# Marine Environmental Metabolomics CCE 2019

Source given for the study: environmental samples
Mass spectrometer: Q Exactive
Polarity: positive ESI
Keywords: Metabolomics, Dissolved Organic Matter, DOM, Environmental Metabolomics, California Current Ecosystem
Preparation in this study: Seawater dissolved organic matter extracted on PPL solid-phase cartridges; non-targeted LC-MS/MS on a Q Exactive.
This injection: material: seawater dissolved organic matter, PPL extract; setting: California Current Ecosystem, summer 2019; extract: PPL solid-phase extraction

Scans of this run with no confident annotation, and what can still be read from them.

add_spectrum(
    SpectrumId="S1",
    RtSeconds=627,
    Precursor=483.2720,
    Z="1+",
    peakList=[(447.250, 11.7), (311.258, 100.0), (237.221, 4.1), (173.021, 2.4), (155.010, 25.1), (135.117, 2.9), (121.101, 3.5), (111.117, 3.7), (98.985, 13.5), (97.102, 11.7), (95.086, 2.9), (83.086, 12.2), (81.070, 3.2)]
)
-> Fragments: 155.010 C3H8O5P+, 98.985 H4O4P+, 83.086 C6H11+. Ion formula C22H44O9P+; adduct and structure open.

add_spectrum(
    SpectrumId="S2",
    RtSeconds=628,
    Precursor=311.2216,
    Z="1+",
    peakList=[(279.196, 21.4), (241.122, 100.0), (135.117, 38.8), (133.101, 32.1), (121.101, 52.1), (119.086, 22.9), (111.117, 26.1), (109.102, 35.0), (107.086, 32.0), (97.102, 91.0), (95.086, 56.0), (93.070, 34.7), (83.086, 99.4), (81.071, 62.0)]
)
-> Ion formula C18H31O4+; adduct and structure open.
Possible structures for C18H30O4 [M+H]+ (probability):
  C=C1C(=O)OC(CCCCCCCCCCC)C1C(=O)OC 14%
  methyl 2-[(3R,5R)-5-decyl-2-oxooxolan-3-yl]prop-2-enoate, C=C(C(=O)OC)C1CC(CCCCCCCCCC)OC1=O 5%
  none of these 81%

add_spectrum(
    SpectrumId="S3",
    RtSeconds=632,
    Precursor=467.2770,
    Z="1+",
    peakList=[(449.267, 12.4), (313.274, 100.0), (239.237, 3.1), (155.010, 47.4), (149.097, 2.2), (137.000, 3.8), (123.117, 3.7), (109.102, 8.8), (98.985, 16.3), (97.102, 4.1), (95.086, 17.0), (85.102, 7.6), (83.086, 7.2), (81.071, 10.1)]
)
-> Main product ions: 313.274 C19H37O3+, 155.010 C3H8O5P+, 98.985 H4O4P+, 95.086 C7H11+. Tentative composition C22H44O8P+. Class: Glycerophospholipids.

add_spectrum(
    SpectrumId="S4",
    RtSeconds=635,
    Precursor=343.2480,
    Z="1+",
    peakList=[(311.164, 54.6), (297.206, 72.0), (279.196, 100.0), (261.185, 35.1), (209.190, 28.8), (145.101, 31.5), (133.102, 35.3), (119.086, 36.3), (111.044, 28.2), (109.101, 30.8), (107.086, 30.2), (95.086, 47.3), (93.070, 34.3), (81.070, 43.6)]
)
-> Ion C19H35O5+, likely [M+H]+ of C19H34O5; structure open.

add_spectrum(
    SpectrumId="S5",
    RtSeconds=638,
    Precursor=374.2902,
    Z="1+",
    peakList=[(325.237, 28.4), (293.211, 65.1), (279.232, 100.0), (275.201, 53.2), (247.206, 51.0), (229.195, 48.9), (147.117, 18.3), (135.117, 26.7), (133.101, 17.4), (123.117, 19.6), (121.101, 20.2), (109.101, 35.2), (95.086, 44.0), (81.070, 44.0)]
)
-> Main product ions: 275.201 C18H27O2+, 247.206 C17H27O+. Ion C20H40NO5+, likely [M+NH4]+ of C20H36O5; structure open.

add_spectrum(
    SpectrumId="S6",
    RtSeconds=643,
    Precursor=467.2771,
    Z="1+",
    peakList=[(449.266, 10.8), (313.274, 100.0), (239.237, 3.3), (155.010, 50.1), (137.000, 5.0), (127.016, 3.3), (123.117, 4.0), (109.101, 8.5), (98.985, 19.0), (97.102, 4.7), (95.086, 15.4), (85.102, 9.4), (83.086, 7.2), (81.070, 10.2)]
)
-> Tentative composition C22H44O8P+.

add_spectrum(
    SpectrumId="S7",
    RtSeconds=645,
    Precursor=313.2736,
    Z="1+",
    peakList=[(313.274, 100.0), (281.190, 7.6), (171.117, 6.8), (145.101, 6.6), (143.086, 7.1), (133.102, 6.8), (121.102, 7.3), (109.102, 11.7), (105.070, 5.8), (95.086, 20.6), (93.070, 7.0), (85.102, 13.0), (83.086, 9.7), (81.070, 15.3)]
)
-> Likely the lipid MG 16:0 (C19H38O4, [M+H-H2O]+).

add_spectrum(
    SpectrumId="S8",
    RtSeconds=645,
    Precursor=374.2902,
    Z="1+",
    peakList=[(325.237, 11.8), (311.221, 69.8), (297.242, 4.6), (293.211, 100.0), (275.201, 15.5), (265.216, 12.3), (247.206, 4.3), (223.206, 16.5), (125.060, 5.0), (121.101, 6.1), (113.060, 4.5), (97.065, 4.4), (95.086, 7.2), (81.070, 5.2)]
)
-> Fragments: 275.201 C18H27O2+, 265.216 C17H29O2+, 223.206 C15H27O+. Ion C20H40NO5+, likely [M+NH4]+ of C20H36O5; structure open.

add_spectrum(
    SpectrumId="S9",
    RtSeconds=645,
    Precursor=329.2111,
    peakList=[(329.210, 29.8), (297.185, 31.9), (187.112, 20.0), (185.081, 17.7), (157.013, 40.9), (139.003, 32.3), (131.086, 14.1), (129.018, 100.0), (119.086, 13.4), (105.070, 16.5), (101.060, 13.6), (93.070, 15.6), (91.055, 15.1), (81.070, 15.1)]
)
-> Ion C21H29O3+, likely [M+H]+ of C21H28O3; structure open.

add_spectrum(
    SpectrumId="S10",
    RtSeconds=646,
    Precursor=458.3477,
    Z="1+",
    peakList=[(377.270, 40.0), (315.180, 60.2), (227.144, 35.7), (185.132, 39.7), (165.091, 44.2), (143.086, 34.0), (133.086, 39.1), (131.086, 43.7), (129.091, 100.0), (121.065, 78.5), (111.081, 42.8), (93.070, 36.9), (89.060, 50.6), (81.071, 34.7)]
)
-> Ion C25H48NO6+, likely [M+NH4]+ of C25H44O6; structure open. This scan alone may not settle the call.
Possible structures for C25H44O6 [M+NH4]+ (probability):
  CCCCCCC(C)(C)c1ccc(OCCOCCOCCOCCOCCO)cc1 13%
  CCCCCCCCCc1ccc(OCCOCCOCCOCCOCCO)cc1 11%
  none of these 76%

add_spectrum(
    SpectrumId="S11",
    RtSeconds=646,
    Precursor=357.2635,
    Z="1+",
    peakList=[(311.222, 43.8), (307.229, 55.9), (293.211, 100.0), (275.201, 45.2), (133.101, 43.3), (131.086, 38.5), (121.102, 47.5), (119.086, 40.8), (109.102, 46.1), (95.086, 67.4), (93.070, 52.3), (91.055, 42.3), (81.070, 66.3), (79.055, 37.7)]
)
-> Ion C20H37O5+, likely [M+H]+ of C20H36O5; structure open.

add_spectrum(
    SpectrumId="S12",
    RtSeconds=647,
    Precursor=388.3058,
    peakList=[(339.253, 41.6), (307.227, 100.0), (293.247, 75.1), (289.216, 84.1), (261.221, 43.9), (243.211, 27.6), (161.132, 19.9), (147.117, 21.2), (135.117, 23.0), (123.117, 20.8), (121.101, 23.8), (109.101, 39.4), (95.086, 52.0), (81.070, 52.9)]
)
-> Ion C21H42NO5+, likely [M+NH4]+ of C21H38O5; structure open.

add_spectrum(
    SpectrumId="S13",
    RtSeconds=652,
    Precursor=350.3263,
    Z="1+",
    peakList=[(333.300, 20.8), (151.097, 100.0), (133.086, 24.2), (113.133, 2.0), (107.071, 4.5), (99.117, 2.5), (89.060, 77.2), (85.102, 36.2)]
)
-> [M+NH4]+ of C19H40O4; a weak lead is 2-[2-(2-tridecoxyethoxy)ethoxy]ethanol, CCCCCCCCCCCCCOCCOCCOCCO or something close to it. Class: Organooxygen compounds.
Possible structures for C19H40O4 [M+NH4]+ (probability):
  2-[2-(2-tridecoxyethoxy)ethoxy]ethanol, CCCCCCCCCCCCCOCCOCCOCCO 57%
  none of these 43%

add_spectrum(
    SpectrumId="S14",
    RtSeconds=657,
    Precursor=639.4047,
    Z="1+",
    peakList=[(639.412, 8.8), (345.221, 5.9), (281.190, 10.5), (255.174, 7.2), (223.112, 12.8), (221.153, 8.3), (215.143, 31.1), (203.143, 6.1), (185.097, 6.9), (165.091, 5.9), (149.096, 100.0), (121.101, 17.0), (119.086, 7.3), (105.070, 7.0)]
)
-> Fragments: 223.112 C16H15O+, 215.143 C15H19O+, 149.096 C10H13O+. Tentative composition C42H55O5+.

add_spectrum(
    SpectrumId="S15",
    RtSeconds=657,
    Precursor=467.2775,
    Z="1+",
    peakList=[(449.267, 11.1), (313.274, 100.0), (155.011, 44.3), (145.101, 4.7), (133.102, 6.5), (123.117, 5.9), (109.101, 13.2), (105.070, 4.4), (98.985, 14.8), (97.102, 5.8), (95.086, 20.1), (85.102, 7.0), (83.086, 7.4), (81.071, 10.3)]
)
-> Tentative composition C22H44O8P+. Class: Glycerophospholipids.

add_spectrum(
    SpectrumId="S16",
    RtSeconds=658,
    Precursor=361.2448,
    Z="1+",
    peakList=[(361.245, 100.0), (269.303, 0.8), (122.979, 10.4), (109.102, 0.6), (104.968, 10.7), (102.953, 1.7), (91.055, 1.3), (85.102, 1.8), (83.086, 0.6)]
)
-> Fragments with one fitting formula: 109.102 C8H13+, 91.055 C7H7+, 85.102 C6H13+, 83.086 C6H11+.

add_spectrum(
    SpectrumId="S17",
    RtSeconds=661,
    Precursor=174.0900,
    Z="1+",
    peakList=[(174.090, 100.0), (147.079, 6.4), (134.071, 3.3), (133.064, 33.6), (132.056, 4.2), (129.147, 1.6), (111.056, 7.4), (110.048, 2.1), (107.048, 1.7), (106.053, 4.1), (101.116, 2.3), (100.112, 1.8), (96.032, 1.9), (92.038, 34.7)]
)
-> Losses from the precursor: HCN to 147.079. Fragments with one fitting formula: 134.071 C7H8N3+, 132.056 C7H6N3+.

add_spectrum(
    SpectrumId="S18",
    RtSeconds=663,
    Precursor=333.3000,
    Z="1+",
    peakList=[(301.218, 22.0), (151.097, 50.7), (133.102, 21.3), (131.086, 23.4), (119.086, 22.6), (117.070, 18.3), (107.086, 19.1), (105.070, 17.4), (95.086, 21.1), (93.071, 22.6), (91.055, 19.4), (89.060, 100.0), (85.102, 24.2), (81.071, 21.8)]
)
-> Ion C19H41O4+, likely [M+H]+ of C19H40O4; structure open. Class: Organooxygen compounds.
Possible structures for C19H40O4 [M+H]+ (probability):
  2-[2-(2-tridecoxyethoxy)ethoxy]ethanol, CCCCCCCCCCCCCOCCOCCOCCO 51%
  none of these 49%

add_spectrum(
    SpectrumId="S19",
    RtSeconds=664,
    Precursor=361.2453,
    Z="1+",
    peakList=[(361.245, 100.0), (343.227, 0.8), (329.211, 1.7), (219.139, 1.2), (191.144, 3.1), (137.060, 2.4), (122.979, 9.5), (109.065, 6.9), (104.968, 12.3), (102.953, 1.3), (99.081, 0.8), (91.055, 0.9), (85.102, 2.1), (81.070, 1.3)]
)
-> Fragments with one fitting formula: 109.065 C7H9O+, 99.081 C6H11O+, 91.055 C7H7+, 85.102 C6H13+, 81.070 C6H9+.

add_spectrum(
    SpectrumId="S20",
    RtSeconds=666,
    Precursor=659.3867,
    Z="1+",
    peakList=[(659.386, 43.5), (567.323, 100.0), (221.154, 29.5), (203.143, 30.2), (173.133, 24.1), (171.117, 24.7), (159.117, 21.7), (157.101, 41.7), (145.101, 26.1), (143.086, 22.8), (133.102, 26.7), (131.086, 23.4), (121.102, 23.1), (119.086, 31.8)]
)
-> Fragments with one fitting formula: 173.133 C13H17+, 171.117 C13H15+, 157.101 C12H13+, 145.101 C11H13+, 119.086 C9H11+.

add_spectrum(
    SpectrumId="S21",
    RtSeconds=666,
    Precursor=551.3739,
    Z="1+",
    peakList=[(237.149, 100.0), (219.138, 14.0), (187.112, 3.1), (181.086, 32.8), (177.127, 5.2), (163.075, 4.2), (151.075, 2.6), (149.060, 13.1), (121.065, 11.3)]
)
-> Formula candidates: C35H51O5+ (score 0.44, explains 94%). Fragments with one fitting formula: 121.065 C8H9O+.

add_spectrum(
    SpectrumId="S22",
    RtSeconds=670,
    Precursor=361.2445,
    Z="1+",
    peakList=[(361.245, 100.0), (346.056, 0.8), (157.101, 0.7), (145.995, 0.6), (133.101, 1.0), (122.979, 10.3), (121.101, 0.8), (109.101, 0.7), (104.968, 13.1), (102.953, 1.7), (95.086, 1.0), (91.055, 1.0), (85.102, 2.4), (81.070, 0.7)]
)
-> Fragments with one fitting formula: 109.101 C8H13+, 95.086 C7H11+, 91.055 C7H7+, 85.102 C6H13+, 81.070 C6H9+.

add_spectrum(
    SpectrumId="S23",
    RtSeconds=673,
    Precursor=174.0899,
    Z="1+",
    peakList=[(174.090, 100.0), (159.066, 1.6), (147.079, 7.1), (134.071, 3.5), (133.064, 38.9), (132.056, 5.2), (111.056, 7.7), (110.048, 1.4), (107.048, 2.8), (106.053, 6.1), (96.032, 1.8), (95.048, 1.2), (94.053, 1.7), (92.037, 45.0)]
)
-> Losses from the precursor: HCN to 147.079. Fragments with one fitting formula: 134.071 C7H8N3+, 132.056 C7H6N3+.

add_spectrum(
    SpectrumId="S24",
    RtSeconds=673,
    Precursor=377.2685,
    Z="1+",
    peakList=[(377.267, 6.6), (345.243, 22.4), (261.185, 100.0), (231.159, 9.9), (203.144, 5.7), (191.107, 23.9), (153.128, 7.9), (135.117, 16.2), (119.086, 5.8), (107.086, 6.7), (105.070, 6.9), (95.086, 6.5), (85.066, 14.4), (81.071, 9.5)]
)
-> Ion C23H37O4+, likely [M+H]+ of C23H36O4; structure open.

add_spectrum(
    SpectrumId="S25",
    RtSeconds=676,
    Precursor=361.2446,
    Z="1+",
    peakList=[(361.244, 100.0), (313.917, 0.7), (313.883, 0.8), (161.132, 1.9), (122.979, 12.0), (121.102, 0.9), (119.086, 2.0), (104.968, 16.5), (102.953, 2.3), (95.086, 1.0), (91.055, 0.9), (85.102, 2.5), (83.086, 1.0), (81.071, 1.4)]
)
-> Fragments with one fitting formula: 119.086 C9H11+, 95.086 C7H11+, 85.102 C6H13+, 83.086 C6H11+, 81.071 C6H9+.

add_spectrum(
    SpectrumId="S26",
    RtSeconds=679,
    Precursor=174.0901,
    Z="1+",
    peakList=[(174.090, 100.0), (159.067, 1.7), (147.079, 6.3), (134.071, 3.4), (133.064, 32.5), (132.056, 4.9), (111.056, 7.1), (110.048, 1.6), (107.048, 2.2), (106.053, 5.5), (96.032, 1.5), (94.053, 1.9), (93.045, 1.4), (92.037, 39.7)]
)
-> Losses from the precursor: HCN to 147.079. Fragments with one fitting formula: 134.071 C7H8N3+, 132.056 C7H6N3+.

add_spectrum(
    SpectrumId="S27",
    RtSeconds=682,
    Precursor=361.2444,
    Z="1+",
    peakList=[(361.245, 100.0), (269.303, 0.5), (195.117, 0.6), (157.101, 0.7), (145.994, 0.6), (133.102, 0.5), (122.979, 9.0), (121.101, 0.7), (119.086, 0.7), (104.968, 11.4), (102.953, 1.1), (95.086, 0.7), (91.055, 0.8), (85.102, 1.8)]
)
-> Fragments with one fitting formula: 119.086 C9H11+, 95.086 C7H11+, 91.055 C7H7+, 85.102 C6H13+.

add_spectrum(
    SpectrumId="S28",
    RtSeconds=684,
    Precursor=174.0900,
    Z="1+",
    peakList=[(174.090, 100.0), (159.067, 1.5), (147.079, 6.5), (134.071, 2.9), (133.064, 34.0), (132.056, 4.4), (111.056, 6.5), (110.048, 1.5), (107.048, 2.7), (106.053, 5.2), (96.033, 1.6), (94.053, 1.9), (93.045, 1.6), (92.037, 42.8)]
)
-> Losses from the precursor: HCN to 147.079. Fragments with one fitting formula: 134.071 C7H8N3+, 132.056 C7H6N3+.

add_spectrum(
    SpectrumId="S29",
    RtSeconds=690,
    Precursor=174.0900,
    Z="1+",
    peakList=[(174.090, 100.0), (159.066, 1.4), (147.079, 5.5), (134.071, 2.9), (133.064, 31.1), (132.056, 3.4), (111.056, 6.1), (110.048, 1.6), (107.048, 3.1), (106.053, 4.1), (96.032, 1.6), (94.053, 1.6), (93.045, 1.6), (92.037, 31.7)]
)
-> Losses from the precursor: HCN to 147.079. Fragments with one fitting formula: 134.071 C7H8N3+, 132.056 C7H6N3+.
